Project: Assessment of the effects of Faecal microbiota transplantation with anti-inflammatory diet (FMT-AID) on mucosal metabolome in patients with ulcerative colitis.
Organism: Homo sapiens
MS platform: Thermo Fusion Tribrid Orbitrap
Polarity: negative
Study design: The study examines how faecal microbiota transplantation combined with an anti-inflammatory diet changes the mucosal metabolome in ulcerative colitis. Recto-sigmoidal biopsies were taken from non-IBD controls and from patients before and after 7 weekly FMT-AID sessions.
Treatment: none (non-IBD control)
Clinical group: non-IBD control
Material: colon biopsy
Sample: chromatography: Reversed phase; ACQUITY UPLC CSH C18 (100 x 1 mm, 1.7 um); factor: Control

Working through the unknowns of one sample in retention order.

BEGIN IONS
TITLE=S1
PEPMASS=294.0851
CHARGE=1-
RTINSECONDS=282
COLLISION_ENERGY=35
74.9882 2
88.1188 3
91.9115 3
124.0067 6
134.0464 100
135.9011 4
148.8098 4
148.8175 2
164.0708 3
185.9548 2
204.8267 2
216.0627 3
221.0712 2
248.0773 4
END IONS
Best ion formula, uncertain: C11H12N5O5-.

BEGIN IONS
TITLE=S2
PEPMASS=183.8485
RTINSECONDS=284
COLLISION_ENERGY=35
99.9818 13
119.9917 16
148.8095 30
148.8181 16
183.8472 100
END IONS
Reads as inorganic or metal-containing ion.

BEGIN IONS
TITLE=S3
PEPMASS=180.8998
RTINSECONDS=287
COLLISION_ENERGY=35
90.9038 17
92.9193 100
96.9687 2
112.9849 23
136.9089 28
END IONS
Reads as inorganic or metal-containing ion.

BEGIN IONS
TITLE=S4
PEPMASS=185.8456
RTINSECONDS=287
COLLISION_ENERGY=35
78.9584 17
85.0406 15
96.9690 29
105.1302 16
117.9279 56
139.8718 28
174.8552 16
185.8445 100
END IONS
Reads as inorganic or metal-containing ion.

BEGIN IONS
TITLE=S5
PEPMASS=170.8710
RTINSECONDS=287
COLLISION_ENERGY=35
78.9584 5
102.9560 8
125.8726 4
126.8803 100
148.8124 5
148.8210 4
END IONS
Reads as inorganic or metal-containing ion.

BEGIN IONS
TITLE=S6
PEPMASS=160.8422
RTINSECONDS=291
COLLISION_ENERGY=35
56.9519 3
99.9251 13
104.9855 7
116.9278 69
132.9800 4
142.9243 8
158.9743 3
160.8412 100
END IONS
Reads as inorganic or metal-containing ion.

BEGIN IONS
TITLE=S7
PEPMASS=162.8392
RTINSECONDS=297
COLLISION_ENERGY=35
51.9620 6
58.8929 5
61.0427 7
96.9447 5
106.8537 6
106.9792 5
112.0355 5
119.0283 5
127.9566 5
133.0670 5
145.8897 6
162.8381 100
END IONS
Reads as inorganic or metal-containing ion.

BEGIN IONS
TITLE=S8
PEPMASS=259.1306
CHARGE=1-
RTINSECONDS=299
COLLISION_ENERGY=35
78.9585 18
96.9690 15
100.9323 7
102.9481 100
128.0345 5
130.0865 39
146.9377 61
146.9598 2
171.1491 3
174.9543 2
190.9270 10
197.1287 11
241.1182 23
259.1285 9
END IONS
Ion formula C11H19N2O5-; adduct and structure open. Some main peaks are unassigned, so the spectrum may be mixed. The spectrum may be mixed.

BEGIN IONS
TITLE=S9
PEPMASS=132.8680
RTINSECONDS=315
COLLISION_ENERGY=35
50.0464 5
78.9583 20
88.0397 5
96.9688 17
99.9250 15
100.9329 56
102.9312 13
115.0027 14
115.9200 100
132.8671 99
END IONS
Unassigned. The spectrum may be mixed.

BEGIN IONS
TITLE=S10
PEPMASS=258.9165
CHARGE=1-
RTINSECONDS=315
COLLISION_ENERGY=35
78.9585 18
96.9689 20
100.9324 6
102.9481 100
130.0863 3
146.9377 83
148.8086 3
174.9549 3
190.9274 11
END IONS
Reads as inorganic or metal-containing ion.

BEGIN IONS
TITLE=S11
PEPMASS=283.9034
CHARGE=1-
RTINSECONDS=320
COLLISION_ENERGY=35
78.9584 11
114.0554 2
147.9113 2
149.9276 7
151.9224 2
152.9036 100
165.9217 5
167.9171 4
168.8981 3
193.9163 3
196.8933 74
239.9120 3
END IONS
Reads as inorganic or metal-containing ion.

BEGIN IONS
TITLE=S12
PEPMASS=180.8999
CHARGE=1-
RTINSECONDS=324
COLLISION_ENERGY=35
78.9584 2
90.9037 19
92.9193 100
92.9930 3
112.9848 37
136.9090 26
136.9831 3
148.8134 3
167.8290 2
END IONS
Reads as inorganic or metal-containing ion. The spectrum may be mixed.

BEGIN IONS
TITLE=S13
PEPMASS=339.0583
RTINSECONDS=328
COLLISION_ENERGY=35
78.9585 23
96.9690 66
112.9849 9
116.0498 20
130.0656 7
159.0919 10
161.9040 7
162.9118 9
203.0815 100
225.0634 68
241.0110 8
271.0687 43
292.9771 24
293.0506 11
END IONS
Reads as inorganic or metal-containing ion. A better scan would help confirm this.

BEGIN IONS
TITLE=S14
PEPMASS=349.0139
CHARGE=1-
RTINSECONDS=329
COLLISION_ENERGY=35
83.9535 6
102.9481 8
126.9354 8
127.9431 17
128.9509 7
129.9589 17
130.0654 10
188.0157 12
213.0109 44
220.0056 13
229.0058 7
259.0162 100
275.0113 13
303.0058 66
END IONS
Mass differences fit CH2O2 to 303.0058, C2H2O3 to 275.0113.

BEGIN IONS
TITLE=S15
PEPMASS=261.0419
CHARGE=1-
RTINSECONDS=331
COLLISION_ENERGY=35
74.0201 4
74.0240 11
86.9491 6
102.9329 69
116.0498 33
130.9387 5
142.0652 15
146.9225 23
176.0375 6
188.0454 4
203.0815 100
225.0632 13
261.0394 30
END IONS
Mass differences fit HCl to 225.0632.

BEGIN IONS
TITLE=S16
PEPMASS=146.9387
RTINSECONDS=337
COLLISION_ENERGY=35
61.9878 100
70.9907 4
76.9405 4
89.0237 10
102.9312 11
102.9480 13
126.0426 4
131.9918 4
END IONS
Not annotated. The spectrum may be mixed.

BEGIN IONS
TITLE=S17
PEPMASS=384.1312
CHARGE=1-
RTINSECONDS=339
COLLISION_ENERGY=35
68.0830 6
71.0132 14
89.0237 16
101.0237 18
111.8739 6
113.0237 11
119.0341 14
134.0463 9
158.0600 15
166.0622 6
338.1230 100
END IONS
Best ion formula, uncertain: C17H22NO9-.

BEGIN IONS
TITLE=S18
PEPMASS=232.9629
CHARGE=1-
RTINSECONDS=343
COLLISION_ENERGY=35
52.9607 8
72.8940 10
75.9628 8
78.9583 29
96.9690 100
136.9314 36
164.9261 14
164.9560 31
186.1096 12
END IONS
Reads as inorganic or metal-containing ion.

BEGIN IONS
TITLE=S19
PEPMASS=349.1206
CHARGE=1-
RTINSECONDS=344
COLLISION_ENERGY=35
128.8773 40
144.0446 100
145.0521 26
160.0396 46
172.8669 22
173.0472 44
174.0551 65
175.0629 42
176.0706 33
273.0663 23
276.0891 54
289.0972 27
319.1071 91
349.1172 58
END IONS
The ion at 174.0551 would be the monomer if this is a proton-bound dimer. Formula candidates: C17H18FN2O5- 0.42; C20H17N2O4- 0.34. Mass differences fit CH2O to 319.1071, C2H4O2 to 289.0972.

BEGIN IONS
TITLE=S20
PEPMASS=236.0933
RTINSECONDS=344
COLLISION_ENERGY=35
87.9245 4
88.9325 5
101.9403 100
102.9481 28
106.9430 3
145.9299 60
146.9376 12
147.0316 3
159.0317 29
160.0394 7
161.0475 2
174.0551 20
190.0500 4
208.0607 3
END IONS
Best ion formula, uncertain: C12H14NO4-. Some main peaks are unassigned, so the spectrum may be mixed. The spectrum may be mixed.

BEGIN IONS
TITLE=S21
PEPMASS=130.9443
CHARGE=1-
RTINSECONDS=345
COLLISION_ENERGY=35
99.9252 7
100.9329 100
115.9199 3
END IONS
Reads as inorganic or metal-containing ion.

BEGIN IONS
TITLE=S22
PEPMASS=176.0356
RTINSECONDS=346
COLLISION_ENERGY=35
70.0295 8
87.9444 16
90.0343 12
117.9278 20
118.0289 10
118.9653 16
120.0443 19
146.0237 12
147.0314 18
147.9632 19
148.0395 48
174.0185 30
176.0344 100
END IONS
Best ion formula, uncertain: C9H6NO3-.

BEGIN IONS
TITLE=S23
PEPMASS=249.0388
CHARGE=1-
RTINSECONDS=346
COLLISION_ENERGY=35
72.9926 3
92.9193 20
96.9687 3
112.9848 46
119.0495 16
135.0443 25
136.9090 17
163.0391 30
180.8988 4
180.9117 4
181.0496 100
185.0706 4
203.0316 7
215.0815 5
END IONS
Best ion formula, uncertain: C10H10NaO6-. Another ion of the same compound would help confirm this.

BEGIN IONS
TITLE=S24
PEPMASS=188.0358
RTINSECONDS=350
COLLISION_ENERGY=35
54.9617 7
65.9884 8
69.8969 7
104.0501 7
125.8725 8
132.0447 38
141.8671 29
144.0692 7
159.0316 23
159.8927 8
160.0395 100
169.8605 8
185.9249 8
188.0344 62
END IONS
C10H6NO3-; most likely C10H7NO3 as [M-H]-. No structure assigned. A better scan would help confirm this.

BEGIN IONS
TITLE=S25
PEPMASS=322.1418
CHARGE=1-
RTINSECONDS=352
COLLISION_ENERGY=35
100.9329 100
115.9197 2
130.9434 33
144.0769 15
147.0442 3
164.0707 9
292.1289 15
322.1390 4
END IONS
Ion formula C15H20N3O5-; adduct and structure open. A better scan would help confirm this. Some main peaks are unassigned, so the spectrum may be mixed.

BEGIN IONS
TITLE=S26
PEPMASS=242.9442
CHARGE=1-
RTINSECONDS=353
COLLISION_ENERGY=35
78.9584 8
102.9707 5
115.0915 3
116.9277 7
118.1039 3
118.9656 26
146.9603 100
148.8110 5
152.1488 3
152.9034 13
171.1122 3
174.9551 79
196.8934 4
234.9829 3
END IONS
Reads as inorganic or metal-containing ion. A better scan would help confirm this.

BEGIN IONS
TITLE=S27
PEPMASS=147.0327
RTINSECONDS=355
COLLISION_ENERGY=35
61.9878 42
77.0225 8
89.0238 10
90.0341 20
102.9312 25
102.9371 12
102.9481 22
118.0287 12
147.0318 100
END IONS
Not annotated. The spectrum may be mixed.

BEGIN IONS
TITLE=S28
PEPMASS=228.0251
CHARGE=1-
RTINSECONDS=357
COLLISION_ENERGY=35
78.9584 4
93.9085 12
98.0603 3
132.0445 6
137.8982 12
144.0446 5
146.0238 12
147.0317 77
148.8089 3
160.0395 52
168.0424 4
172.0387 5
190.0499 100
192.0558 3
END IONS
Ion formula C10H9ClNO3-; adduct and structure open. The selected precursor is its M+2 isotope peak.

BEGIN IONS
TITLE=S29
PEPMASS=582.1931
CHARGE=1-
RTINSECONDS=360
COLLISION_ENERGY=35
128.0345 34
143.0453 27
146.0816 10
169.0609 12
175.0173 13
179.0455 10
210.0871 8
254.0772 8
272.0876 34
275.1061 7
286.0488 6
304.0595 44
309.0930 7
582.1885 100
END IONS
C21H36N5O10S2-; most likely C21H37N5O10S2 as [M-H]-. No structure assigned.
